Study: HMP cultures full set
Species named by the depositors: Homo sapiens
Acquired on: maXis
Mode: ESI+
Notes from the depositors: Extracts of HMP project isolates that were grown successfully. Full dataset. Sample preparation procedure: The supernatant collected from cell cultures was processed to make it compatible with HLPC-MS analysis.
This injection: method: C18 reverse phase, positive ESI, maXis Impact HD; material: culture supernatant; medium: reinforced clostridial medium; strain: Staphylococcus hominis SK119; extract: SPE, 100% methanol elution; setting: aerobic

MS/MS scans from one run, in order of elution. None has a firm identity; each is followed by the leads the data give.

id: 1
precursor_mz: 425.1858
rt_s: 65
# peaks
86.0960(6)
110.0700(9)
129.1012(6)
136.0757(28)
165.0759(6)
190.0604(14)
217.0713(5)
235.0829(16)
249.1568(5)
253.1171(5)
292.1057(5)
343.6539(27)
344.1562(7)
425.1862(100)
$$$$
Small ions: 136.0757 C8H10NO+, 86.0960 C5H12N+. Possible markers: 136.0757 (tyrosine immonium), 86.0960 (leucine or isoleucine immonium).

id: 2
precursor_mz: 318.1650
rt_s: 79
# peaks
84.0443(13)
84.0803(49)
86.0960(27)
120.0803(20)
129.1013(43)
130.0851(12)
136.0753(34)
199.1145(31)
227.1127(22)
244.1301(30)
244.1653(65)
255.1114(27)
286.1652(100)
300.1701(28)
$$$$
Tentative composition C13H24N3O6+. The call may need more than this one scan. Confidence 0.69.
Peaks:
  244.1653 C11H22N3O3+ loss of C2H2O3
  227.1127 C11H17NO4+•
  136.0753 C8H10NO+ loss of C5H14N2O5
  130.0851 C6H12NO2+ loss of C7H12N2O4
  86.0960 C5H12N+
  84.0803 C5H10N+
  84.0443 C4H6NO+

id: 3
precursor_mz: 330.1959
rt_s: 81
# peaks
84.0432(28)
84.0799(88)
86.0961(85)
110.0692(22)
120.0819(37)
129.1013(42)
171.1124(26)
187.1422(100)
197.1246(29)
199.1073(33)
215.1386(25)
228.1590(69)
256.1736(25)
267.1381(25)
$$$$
Small ions: 86.0961 C5H12N+, 84.0799 C5H10N+. Possible markers: 86.0961 (leucine or isoleucine immonium), 84.0799 (lysine or pipecolate immonium).
